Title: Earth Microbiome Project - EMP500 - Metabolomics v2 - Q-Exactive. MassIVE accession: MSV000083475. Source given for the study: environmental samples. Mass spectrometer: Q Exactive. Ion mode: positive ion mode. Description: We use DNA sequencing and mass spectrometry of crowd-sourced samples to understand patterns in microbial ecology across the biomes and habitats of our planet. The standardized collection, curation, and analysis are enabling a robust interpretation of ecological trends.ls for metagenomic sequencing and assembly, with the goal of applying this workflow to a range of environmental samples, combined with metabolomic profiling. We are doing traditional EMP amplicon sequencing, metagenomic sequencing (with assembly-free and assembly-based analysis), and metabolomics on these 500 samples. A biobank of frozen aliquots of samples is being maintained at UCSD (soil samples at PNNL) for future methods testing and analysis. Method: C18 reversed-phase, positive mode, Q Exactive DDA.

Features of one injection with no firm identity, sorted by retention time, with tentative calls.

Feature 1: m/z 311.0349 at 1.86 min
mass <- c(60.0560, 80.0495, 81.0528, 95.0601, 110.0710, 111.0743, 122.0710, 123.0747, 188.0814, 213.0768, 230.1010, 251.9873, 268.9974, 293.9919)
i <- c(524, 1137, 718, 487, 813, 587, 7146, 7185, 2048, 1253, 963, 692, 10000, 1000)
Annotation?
Small ions: 110.0710 C5H8N3+, 80.0495 C5H6N+.

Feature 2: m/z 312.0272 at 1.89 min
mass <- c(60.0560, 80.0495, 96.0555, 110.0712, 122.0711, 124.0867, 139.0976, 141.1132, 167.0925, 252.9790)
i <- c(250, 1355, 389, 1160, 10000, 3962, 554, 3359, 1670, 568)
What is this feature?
Small ions: 122.0711 C6H8N3+, 110.0712 C5H8N3+, 80.0495 C5H6N+.

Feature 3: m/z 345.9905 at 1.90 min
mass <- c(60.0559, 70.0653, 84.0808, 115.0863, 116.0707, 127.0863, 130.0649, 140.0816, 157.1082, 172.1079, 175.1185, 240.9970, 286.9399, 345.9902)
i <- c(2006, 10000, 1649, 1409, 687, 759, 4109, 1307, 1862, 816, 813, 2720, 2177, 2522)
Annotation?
C11H10BrN5NaO2+; most likely C11H10BrN5O2 as [M+Na]+. No structure assigned. Another ion of the same compound would help confirm this.
Assigned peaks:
  345.9902 precursor
  240.9970 C9H10BrN2O+
  130.0649 C9H8N+
  70.0653 C4H8N+

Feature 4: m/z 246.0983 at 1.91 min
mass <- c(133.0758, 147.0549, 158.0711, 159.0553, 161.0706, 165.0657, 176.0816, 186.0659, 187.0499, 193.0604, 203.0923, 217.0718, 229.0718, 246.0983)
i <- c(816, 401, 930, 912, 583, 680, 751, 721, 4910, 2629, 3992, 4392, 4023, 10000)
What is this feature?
Tentatively N=C1NC(=O)C(=C2CCNC(=O)c3[nH]ccc32)N1 (C11H11N5O2, [M+H]+).
Assigned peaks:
  246.0983 precursor
  229.0718 C11H9N4O2+ loss of NH3
  217.0718 C10H9N4O2+ loss of CH3N
  203.0923 C10H11N4O+ loss of HNCO
  187.0499 C10H7N2O2+ loss of CH5N3
  186.0659 C10H8N3O+ loss of CH4N2O
  176.0816 C9H10N3O+ loss of C2H2N2O
  165.0657 C8H9N2O2+ loss of C3H3N3
  161.0706 C9H9N2O+ loss of C2H3N3O
  159.0553 C9H7N2O+ loss of C2H5N3O
  158.0711 C9H8N3+ loss of C2H4N2O2
  147.0549 C8H7N2O+ loss of C3H5N3O
  133.0758 C8H9N2+
Candidates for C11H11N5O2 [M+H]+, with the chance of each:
  N=C1NC(=O)C(=C2CCNC(=O)c3[nH]ccc32)N1, p=59%
  NC1=NC(=C2CNC(=O)c3[nH]ccc3C2)C(=O)N1, p=6%
  not listed, p=35%

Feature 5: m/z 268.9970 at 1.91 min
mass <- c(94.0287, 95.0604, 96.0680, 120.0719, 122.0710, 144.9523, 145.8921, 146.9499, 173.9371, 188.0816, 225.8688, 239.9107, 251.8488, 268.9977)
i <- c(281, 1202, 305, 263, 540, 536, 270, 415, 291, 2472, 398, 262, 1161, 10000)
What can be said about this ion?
Small ions: 94.0287 C5H4NO+.

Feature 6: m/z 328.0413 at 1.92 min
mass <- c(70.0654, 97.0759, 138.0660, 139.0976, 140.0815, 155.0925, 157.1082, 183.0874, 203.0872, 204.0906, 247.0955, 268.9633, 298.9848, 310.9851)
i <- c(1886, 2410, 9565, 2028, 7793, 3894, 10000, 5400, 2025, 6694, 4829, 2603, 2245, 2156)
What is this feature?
C11H15BrN5O2+; most likely C11H14BrN5O2 as [M+H]+. No structure assigned.
Assigned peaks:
  183.0874 C7H11N4O2+
  157.1082 C6H13N4O+
  155.0925 C6H11N4O+
  140.0815 C6H10N3O+
  139.0976 C6H11N4+
  138.0660 C6H8N3O+
  97.0759 C5H9N2+
  70.0654 C4H8N+
Candidates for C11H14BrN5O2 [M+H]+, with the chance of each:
  NC1=NC(CCCNC(=O)c2cc(Br)c[nH]2)C(=O)N1 (in silico), p=17%
  not listed, p=83%

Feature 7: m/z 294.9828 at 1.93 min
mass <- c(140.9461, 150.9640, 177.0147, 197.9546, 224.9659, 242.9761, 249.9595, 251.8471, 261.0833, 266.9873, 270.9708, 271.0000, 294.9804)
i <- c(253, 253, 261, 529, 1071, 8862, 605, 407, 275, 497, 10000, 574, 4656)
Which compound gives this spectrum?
Likely inorganic or metal-containing ion.

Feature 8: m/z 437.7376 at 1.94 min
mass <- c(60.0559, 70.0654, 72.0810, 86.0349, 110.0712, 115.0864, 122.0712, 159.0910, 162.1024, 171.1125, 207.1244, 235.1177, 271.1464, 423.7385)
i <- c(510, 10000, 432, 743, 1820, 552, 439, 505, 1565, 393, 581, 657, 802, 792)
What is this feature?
Small ions: 162.1024 C9H12N3+, 159.0910 C10H11N2+, 115.0864 C5H11N2O+, 110.0712 C5H8N3+, 70.0654 C4H8N+. Commonly read as 110.0712 (histidine immonium), 70.0654 (proline immonium), though other structures fit.

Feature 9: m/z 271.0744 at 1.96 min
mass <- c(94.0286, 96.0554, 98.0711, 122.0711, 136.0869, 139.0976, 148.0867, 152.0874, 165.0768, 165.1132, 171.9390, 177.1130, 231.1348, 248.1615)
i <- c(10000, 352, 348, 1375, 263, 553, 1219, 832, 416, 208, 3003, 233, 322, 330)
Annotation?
Small ions: 94.0286 C5H4NO+.

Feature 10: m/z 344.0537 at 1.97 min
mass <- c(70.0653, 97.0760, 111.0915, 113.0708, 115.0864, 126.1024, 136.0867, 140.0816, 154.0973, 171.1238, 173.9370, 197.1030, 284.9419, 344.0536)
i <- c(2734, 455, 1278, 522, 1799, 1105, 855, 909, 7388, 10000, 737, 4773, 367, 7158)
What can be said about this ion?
Small ions: 154.0973 C7H12N3O+, 140.0816 C6H10N3O+, 136.0867 C7H10N3+, 126.1024 C6H12N3+, 115.0864 C5H11N2O+, 113.0708 C5H9N2O+, 111.0915 C6H11N2+, 70.0653 C4H8N+. Commonly read as 70.0653 (proline immonium), though other structures fit.

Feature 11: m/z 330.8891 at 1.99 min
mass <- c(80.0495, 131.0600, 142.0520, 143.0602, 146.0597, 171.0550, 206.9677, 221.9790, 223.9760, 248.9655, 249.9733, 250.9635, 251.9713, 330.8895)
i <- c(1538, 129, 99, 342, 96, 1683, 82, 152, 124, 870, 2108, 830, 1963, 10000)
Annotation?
Likely inorganic or metal-containing ion.

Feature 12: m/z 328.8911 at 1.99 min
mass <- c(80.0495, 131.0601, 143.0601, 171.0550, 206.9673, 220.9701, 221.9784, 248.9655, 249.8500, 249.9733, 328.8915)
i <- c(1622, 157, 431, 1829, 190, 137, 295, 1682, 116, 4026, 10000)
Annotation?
Small ions: 80.0495 C5H6N+.

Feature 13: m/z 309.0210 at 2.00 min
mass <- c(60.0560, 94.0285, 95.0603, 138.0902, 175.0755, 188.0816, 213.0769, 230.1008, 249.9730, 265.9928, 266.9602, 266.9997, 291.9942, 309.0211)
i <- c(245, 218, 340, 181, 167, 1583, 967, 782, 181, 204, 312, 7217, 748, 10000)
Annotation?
Likely siloxane background ion.

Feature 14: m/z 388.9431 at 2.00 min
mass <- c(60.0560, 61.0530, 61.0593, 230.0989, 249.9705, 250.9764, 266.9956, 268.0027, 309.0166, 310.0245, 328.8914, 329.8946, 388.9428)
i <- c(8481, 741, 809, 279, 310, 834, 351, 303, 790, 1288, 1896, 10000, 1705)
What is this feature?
Tentative formulas, best first: C15H7BrClN4O2+, score 0.74. Top candidate: [M+H]+ of C15H6BrClN4O2.

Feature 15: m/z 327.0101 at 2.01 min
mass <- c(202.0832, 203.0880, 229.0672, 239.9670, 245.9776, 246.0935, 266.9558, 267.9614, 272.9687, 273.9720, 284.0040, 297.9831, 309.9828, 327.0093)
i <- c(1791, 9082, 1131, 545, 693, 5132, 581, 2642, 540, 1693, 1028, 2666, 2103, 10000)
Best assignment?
Neutral losses: NH3 to 309.9828, HNCO to 284.0040.

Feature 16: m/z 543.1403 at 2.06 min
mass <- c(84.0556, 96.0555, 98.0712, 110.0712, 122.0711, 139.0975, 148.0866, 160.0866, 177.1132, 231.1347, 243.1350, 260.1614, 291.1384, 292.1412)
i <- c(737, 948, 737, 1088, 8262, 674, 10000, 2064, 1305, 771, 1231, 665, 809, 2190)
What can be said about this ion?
Small ions: 160.0866 C9H10N3+, 148.0866 C8H10N3+, 139.0975 C6H11N4+, 122.0711 C6H8N3+, 110.0712 C5H8N3+, 98.0712 C4H8N3+, 96.0555 C4H6N3+, 84.0556 C3H6N3+. Tentative formulas, best first: C22H23N8O7S+, score 0.21.

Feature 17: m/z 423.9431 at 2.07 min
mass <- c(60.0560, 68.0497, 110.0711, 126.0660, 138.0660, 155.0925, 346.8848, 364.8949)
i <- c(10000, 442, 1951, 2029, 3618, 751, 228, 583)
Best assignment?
Small ions: 155.0925 C6H11N4O+, 138.0660 C6H8N3O+, 126.0660 C5H8N3O+, 110.0711 C5H8N3+. Commonly read as 110.0711 (histidine immonium), though other structures fit.

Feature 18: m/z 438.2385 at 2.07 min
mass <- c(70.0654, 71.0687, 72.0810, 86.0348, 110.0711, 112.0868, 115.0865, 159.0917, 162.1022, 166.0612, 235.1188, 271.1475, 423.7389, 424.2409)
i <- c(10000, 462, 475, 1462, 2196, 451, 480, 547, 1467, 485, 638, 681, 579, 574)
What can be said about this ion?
Best ion formula, uncertain: C25H32N3O4+. A better scan would help confirm this.
Assigned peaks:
  271.1475 C21H19+
  166.0612 C7H8N3O2+
  162.1022 C9H12N3+
  159.0917 C10H11N2+
  115.0865 C5H11N2O+
  112.0868 C5H10N3+
  110.0711 C5H8N3+
  72.0810 C4H10N+
  70.0654 C4H8N+
Candidates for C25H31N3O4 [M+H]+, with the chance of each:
  NCCCCNCCCN(C(=O)C=Cc1ccc(O)cc1)C(=O)C=Cc1ccc(O)cc1, p=9%
  Dicoumaroyl Spermidine, O=C(C=Cc1ccc(O)cc1)NCCCCNCCCNC(=O)C=Cc1ccc(O)cc1, p=3%
  not listed, p=88%

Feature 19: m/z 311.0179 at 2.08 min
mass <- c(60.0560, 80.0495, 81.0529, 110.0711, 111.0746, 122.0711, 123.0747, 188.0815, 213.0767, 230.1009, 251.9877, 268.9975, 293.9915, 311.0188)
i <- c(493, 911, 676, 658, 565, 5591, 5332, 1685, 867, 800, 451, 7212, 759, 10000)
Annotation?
Neutral losses: NH3 to 293.9915. Small ions: 110.0711 C5H8N3+, 80.0495 C5H6N+.

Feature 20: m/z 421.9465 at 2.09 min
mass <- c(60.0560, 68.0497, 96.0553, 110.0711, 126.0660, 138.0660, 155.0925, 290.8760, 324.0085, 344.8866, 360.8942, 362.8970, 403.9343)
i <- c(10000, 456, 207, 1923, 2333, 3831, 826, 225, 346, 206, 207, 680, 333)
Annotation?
Small ions: 155.0925 C6H11N4O+, 138.0660 C6H8N3O+, 126.0660 C5H8N3O+, 110.0711 C5H8N3+. Commonly read as 110.0711 (histidine immonium), though other structures fit.

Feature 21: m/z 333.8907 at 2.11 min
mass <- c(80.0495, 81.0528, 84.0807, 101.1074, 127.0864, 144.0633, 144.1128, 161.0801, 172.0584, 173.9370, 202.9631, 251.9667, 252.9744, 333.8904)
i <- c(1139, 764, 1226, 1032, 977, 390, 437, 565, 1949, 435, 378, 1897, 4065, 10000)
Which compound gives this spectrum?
Small ions: 127.0864 C6H11N2O+, 101.1074 C5H13N2+, 84.0807 C5H10N+, 80.0495 C5H6N+. Commonly read as 84.0807 (lysine or pipecolate immonium), though other structures fit.

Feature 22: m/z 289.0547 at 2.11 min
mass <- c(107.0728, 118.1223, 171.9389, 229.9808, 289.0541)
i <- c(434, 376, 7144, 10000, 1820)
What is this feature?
Likely inorganic or metal-containing ion.

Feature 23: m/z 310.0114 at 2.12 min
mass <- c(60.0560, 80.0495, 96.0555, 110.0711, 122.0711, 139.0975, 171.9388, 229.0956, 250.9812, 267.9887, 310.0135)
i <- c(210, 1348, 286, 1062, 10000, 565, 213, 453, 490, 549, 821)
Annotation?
Small ions: 80.0495 C5H6N+.

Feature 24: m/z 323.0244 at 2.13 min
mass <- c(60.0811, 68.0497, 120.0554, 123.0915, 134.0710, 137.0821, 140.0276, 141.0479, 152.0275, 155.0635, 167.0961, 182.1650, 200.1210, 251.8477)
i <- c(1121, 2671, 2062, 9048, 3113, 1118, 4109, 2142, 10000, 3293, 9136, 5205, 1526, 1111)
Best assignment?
Small ions: 120.0554 C6H6N3+, 68.0497 C4H6N+, 60.0811 C3H10N+.

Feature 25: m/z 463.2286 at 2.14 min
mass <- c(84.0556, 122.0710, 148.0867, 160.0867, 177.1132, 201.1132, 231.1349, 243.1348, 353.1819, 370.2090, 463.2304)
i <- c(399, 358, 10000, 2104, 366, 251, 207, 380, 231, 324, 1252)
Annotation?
Tentative formulas, best first: C21H31N6O6+, score 0.54. Top candidate: [M+H]+ of C21H30N6O6. Under C21H31N6O6+: fragments: 160.0867 C9H10N3+, 148.0867 C8H10N3+.

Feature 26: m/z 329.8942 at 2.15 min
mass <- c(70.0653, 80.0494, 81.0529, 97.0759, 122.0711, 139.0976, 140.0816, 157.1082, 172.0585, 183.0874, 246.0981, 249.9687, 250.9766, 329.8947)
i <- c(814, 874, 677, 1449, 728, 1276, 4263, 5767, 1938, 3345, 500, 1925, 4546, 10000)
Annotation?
Small ions: 122.0711 C6H8N3+, 97.0759 C5H9N2+, 80.0494 C5H6N+, 70.0653 C4H8N+.

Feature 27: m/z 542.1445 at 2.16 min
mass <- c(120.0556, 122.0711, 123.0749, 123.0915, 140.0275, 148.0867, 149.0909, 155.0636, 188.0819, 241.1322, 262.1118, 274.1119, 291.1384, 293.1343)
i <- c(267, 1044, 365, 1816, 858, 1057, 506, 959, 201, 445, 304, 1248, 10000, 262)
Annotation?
Best ion formula, uncertain: C22H26BrN10O2+. The selected precursor is its M+1 isotope peak.

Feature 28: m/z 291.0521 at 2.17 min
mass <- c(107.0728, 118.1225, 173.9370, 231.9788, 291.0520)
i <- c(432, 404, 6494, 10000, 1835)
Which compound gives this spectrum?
Likely inorganic or metal-containing ion.

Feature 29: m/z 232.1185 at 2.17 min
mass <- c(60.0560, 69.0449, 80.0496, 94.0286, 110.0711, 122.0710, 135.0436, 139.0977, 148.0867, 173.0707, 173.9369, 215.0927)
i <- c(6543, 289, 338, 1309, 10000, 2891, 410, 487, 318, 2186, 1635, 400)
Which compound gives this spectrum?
Best ion formula, uncertain: C11H14N5O+. May be an in-source fragment.
Assigned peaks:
  215.0927 C11H11N4O+ loss of NH3
  173.0707 C10H9N2O+ loss of CH5N3
  139.0977 C6H11N4+ loss of C5H3NO
  122.0710 C6H8N3+
  110.0711 C5H8N3+
  94.0286 C5H4NO+
